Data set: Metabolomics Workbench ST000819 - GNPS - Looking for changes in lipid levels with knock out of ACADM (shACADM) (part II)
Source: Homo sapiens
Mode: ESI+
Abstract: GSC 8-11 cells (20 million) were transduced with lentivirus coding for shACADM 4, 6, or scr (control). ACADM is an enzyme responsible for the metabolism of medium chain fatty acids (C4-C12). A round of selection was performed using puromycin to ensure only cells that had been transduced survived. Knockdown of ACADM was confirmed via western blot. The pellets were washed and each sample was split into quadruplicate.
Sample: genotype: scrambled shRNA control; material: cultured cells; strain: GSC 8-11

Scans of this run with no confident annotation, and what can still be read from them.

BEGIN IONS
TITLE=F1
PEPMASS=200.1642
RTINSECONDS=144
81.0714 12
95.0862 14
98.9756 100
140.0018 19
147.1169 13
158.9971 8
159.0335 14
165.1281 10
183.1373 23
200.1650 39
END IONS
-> Tentative composition C11H22NO2+. The call may need more than this one scan. Some main peaks are unassigned, so the spectrum may be mixed.

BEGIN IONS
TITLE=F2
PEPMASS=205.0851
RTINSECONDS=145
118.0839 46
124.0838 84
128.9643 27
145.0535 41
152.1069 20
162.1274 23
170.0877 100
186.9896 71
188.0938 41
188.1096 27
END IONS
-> No confident formula. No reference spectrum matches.

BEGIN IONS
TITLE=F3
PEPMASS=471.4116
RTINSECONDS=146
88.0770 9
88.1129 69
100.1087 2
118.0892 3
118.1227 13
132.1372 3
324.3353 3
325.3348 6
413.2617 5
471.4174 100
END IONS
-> Fragments with one fitting formula: 118.1227 C6H16NO+, 88.1129 C5H14N+. No confident formula. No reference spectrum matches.

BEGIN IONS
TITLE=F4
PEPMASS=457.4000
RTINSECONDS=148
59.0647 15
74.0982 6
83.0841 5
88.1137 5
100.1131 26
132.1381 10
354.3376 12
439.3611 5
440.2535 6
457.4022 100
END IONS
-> Fragments with one fitting formula: 132.1381 C7H18NO+, 100.1131 C6H14N+. No confident formula. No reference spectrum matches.

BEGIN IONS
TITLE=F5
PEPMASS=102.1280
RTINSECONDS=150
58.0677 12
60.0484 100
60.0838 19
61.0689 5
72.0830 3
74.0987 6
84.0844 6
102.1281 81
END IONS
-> Tentative composition C6H16N+.

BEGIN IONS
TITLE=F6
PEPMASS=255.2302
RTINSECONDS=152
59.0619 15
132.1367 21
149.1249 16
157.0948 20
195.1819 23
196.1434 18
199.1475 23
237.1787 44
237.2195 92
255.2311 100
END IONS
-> Likely the lipid FA 16:1 (C16H30O2, [M+H]+).

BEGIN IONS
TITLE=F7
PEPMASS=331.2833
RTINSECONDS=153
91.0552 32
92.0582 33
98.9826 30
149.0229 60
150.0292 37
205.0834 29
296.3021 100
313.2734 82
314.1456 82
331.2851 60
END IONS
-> C19H39O4+; most likely C19H38O4 as [M+H]+. No structure assigned.

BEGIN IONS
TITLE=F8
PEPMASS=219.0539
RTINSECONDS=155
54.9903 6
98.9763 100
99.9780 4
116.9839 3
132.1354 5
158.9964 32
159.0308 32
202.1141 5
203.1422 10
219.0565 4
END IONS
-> Reads as metal adduct ion.

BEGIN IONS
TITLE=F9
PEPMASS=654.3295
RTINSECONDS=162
525.1749 7
581.2410 32 C29H43O8P2+
637.3026 100 C33H51O8P2+
654.3301 32 C33H54NO8P2+ (precursor)
END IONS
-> Tentatively CC(C)(C)c1ccc(OP2(=O)OCC3(CO2)COP(=O)(Oc2ccc(C(C)(C)C)cc2C(C)(C)C)OC3)c(C(C)(C)C)c1 (C33H50O8P2, [M+NH4]+).
Candidates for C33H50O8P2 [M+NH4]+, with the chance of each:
- 63% CC(C)(C)c1ccc(OP2(=O)OCC3(CO2)COP(=O)(Oc2ccc(C(C)(C)C)cc2C(C)(C)C)OC3)c(C(C)(C)C)c1
- 37% other

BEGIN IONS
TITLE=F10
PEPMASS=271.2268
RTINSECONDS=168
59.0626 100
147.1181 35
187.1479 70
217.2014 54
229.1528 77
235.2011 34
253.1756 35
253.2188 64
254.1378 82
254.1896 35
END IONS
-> Tentative composition C16H31O3+.

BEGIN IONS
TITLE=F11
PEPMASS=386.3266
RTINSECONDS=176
81.0718 34
95.0865 39 C7H11+
131.0847 43 C10H11+
163.1472 41 C12H19+
173.1315 81 C13H17+
175.1470 40 C13H19+
193.1567 29
209.1527 34 C13H21O2+
228.1946 78 C13H26NO2+
244.1897 100 C13H26NO3+
END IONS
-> Tentative composition C22H44NO4+. This scan alone may not settle the call.

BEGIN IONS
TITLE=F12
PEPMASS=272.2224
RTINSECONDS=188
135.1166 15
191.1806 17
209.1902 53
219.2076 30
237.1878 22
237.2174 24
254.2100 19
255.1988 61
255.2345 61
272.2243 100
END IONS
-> No confident formula. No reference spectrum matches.

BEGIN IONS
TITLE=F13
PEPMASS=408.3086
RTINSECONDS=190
81.0206 18
164.1042 8
178.1197 10
206.1518 13
220.1665 12
221.1747 70 C11H25O4+
250.1774 100
266.1722 31
362.3025 27 C23H40NO2+
408.3068 43 C24H42NO4+ (precursor)
END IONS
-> Tentative composition C24H42NO4+. This scan alone may not settle the call.

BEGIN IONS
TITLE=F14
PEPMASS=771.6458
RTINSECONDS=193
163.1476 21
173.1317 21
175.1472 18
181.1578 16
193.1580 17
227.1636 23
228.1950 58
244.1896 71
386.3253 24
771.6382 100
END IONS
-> Fragments with one fitting formula: 163.1476 C12H19+. No confident formula. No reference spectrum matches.

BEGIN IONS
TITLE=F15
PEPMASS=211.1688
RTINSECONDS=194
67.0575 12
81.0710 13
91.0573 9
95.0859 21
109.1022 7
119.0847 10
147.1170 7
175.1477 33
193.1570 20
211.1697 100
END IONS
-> Ion formula C13H23O2+; adduct and structure open. This scan alone may not settle the call.

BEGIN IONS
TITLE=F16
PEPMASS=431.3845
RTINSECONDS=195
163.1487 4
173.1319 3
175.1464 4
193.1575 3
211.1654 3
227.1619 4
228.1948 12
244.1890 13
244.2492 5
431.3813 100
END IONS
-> Fragments with one fitting formula: 173.1319 C13H17+, 163.1487 C12H19+. Ranked ion formulas (unconfirmed): C24H51N2O4+ (score 0.08, explains 57%). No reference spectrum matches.

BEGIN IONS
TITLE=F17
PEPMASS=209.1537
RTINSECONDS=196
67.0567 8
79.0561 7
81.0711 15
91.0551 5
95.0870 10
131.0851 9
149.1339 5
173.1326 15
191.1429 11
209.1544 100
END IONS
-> Ion formula C13H21O2+; adduct and structure open. This ion alone may not settle the call.

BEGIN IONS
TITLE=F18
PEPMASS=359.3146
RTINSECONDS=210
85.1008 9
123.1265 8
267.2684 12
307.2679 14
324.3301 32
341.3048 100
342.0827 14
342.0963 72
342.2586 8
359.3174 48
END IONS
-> Tentatively the lipid MG 18:0 (C21H42O4, [M+H]+).

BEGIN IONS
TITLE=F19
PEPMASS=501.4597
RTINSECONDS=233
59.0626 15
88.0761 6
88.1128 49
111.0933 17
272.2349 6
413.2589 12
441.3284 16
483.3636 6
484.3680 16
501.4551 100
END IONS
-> Fragments with one fitting formula: 88.1128 C5H14N+, 88.0761 C4H10NO+. No confident formula. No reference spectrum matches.

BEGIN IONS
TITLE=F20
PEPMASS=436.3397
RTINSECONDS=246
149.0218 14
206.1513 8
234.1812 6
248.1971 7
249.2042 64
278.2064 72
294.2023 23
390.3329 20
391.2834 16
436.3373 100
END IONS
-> Neutral losses: C2H7N to 391.2834, CH2O2 to 390.3329. No confident formula. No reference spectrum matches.

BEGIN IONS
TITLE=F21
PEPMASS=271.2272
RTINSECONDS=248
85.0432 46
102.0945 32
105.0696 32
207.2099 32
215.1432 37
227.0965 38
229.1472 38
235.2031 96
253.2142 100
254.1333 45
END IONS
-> No confident formula. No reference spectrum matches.

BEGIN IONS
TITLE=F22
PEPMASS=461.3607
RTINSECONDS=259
173.0920 7
177.0515 7
205.1188 7
335.3148 5
383.3303 22 C27H43O+
397.3595 8
401.3424 11 C27H45O2+
425.3321 12
443.3532 28 C29H47O3+
461.3605 100 C29H49O4+ (precursor)
END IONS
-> C29H49O4+; most likely C29H48O4 as [M+H]+. No structure assigned. Likely class: Steroids and steroid derivatives.
Candidates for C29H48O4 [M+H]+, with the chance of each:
- 23% CC(=O)OC1CCC2(C)C3CCC4(C)C(C(C)CCCC(C)C)CCC4C3CC(=O)C2(O)C1
- 5% CC(=O)OC1CCC2(O)C(=O)CC3C4CCC(C(C)CCCC(C)C)C4(C)CCC3C2(C)C1
- 3% CC(=O)OC1CCC2(C)C3CCC4(C)C(C(C)CCCC(C)C)CCC4C34CCC2(C1)OO4
- 69% other

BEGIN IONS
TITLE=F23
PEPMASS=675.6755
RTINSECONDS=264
240.2319 5 C15H30NO+
254.2476 5 C16H32NO+
268.2628 5 C17H34NO+
303.3029 22 C22H39+
321.3130 36 C22H41O+
338.3397 100 C22H44NO+
339.4025 7
339.6854 9
339.8243 7
675.6713 18 C44H87N2O2+ (precursor)
END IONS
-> Tentative composition C44H87N2O2+. This scan alone may not settle the call.

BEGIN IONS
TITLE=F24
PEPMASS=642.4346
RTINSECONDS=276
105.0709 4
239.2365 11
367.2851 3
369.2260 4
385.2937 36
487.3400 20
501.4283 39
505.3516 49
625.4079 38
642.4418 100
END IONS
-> Neutral losses: NH3 to 625.4079. Ranked ion formulas (unconfirmed): C38H60NO7+ (score 0.73, explains 84%). If right, neutral C38H56O7, [M+NH4]+. If C38H60NO7+: fragments: 625.4079 C38H57O7+, 505.3516 C30H49O6+, 501.4283 C33H57O3+, 487.3400 C30H47O5+, 385.2937 C22H41O5+, 369.2260 C20H33O6+, 367.2851 C22H39O4+, 239.2365 C16H31O+, 105.0709 C8H9+. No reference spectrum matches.

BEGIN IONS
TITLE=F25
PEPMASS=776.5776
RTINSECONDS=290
184.0722 13 C5H15NO4P+
264.2780 1
363.2911 1
413.2664 1
717.4260 1
758.5515 1
776.5744 100 C42H83NO9P+ (precursor)
END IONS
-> Tentatively the lipid PC O-34:2;O2 (C42H82NO9P, [M+H]+).

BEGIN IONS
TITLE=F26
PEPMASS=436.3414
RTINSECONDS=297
71.0881 5
149.0234 55 C8H5O3+
167.0363 8
275.1657 6
353.2068 7
376.2841 5 C23H38NO3+
391.2837 37 C24H39O4+
419.3107 23
419.3841 7
436.3412 100 C26H46NO4+ (precursor)
END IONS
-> [M+NH4]+ of C26H42O4; probably Diisononyl phthalate, CC(C)CCCCCCOC(=O)c1ccccc1C(=O)OCCCCCCC(C)C or a near isomer. Likely class: Benzene and substituted derivatives. This scan alone may not settle the call.
Candidates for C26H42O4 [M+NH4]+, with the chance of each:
- 71% Diisononyl phthalate, CC(C)CCCCCCOC(=O)c1ccccc1C(=O)OCCCCCCC(C)C
- 6% Bis(3,5,5-trimethylhexyl) phthalate, CC(CCOC(=O)c1ccccc1C(=O)OCCC(C)CC(C)(C)C)CC(C)(C)C
- 3% Dinonyl phthalate, CCCCCCCCCOC(=O)c1ccccc1C(=O)OCCCCCCCCC
- 20% other

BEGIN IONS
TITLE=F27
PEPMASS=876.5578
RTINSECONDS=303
599.4999 100 C39H67O4+
859.5234 18
876.5591 24 C45H83NO13P+ (precursor)
END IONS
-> C45H83NO13P+; most likely C45H79O13P as [M+NH4]+. No structure assigned. Likely class: Glycerophospholipids.

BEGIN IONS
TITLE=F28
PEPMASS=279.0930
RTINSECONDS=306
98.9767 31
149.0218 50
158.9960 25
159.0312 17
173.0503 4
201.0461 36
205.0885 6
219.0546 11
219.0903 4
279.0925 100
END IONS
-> Ion formula C18H16OP+; adduct and structure open.

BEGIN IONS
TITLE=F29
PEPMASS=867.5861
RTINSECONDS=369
184.0726 5 C5H15NO4P+
590.5548 3
651.5325 100
808.5859 4
809.5852 50
850.5529 19 C47H81NO10P+
867.5987 30
END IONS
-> Tentative composition C47H84N2O10P+. This ion alone may not settle the call.

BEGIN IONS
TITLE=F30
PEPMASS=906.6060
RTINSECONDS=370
629.5469 100 C41H73O4+
889.5764 19 C47H86O13P+
906.6025 14 C47H89NO13P+ (precursor)
END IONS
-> Tentatively the lipid PI 38:3 (C47H85O13P, [M+NH4]+).
